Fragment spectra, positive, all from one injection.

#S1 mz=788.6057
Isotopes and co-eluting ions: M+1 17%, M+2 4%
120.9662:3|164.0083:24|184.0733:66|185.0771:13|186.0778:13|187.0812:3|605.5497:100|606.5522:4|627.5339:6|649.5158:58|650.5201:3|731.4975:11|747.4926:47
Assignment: Tentative composition C44H85NO8P+. The selected precursor is its M+2 isotope peak. Eluted at 7.6 min. Collision energy 23.

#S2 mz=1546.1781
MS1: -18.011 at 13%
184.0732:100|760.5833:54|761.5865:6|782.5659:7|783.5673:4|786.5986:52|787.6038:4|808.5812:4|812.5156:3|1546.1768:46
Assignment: Tentative composition C84H168N2NaO16P2+. This ion alone may not settle the call. Eluted at 7.6 min. Collision energy 23.

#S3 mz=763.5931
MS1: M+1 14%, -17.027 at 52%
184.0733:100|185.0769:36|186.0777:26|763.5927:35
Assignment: Tentative composition C41H84N2O8P+. Eluted at 7.7 min. Collision energy 23.
Peaks:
184.0733 C5H15NO4P+
763.5927 precursor

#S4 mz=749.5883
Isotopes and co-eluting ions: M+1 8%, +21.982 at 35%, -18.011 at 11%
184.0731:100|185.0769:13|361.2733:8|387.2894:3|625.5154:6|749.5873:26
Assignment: Probably PC 33:0, C41H82NO8P, as [M+H]+. The selected precursor is its M+1 isotope peak. Eluted at 7.6 min. Collision energy 23.

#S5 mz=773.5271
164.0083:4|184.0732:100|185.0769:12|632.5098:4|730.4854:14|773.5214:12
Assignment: Tentative composition C43H76NNaO7P+. The selected precursor is its M+1 isotope peak. The spectrum may be mixed. Eluted at 7.5 min. Collision energy 23.

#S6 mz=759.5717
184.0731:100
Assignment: Lipid PC 34:2 (C42H80NO8P, [M+H]+); chains and positions are not fixed. The selected precursor is its M+1 isotope peak. Eluted at 7.6 min. Collision energy 23.

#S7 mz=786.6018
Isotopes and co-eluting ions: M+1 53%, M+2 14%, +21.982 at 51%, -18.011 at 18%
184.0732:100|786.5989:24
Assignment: Tentative composition C44H85NO8P+. Eluted at 7.5 min. Collision energy 23.
Peaks:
184.0732 C5H15NO4P+
786.5989 precursor

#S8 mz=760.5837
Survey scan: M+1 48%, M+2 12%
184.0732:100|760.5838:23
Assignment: C42H83NO8P+; most likely C42H82NO8P as [M+H]+. No structure assigned. This scan alone may not settle the call. Eluted at 7.7 min. Collision energy 23.
Peaks:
184.0732 C5H15NO4P+
760.5838 precursor

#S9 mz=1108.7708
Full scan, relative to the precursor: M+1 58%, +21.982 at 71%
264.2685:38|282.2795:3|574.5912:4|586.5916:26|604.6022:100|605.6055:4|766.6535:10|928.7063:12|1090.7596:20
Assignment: The ion is C58H110NO18+. Some main peaks are unassigned, so the spectrum may be mixed. Eluted at 7.7 min. Collision energy 23.

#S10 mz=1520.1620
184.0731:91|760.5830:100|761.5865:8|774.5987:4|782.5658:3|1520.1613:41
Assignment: The ion is C84H165N2O16P2+. This ion alone may not settle the call. Eluted at 7.5 min. Collision energy 23.

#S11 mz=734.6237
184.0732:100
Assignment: Lipid SM 36:0;O2 (C41H85N2O6P, [M+H]+); chains and positions are not fixed. The selected precursor is its M+1 isotope peak. The spectrum may be mixed. Eluted at 7.5 min. Collision energy 23.

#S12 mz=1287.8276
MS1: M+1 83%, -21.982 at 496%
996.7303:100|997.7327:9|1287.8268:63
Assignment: [M+Na]+ of C65H120N2O21; a weak lead is GM3 d20:1/22:0, CCCCCCCCCCCCCCCC=CC(O)C(COC1OC(CO)C(OC2OC(CO)C(O)C(OC3(C(=O)O)CC(O)C(NC(C)=O)C(C(O)C(O)CO)O3)C2O)C(O)C1O)NC(=O)CCCCCCCCCCCCCCCCCCCCC or something close to it. Class: Sphingolipids. Eluted at 7.5 min. Collision energy 23.
Peaks:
996.7303 C54H103NNaO13+
1287.8268 precursor
Chance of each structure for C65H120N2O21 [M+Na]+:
14% GM3 d18:1/24:0, CCCCCCCCCCCCCC=CC(O)C(COC1OC(CO)C(OC2OC(CO)C(O)C(OC3(C(=O)O)CC(O)C(NC(C)=O)C(C(O)C(O)CO)O3)C2O)C(O)C1O)NC(=O)CCCCCCCCCCCCCCCCCCCCCCC
5% CCCCCCCCCCCCCCCCCCCCCC=CC(O)C(COC1OC(CO)C(OC2OC(CO)C(O)C(OC3(C(=O)O)CC(O)C(NC(C)=O)C(C(O)C(O)CO)O3)C2O)C(O)C1O)NC(=O)CCCCCCCCCCCCCCC
4% CCCCCCCCCCCCCCCCCCCC=CC(O)C(COC1OC(CO)C(OC2OC(CO)C(O)C(OC3(C(=O)O)CC(O)C(NC(C)=O)C(C(O)C(O)CO)O3)C2O)C(O)C1O)NC(=O)CCCCCCCCCCCCCCCCC
3% GM3 d20:1/22:0, CCCCCCCCCCCCCCCC=CC(O)C(COC1OC(CO)C(OC2OC(CO)C(O)C(OC3(C(=O)O)CC(O)C(NC(C)=O)C(C(O)C(O)CO)O3)C2O)C(O)C1O)NC(=O)CCCCCCCCCCCCCCCCCCCCC
74% not listed

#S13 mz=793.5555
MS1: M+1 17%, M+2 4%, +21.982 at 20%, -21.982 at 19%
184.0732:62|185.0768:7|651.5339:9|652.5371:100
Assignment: The ion is C45H79NO8P+. The selected precursor is its M+1 isotope peak. Eluted at 7.6 min. Collision energy 23.

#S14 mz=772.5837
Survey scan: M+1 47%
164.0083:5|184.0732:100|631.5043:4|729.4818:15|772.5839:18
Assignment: C43H83NO8P+; most likely C43H82NO8P as [M+H]+. No structure assigned. Eluted at 7.5 min. Collision energy 23.
Peaks:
184.0732 C5H15NO4P+
772.5839 precursor

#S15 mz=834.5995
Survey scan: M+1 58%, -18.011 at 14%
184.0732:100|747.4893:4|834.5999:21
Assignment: C48H85NO8P+; most likely C48H84NO8P as [M+H]+. No structure assigned. Eluted at 7.5 min. Collision energy 23.
Peaks:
184.0732 C5H15NO4P+
834.5999 precursor

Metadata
Sample origin: Homo sapiens
Mass spectrometer: Thermo Orbitrap Exploris 240
Material: cultured fibroblast cells
Time: 48 hours post infection
Strain: HFF-hTERT fibroblasts
Treatment: HCMV infection (TB40/E-GFP)
Sample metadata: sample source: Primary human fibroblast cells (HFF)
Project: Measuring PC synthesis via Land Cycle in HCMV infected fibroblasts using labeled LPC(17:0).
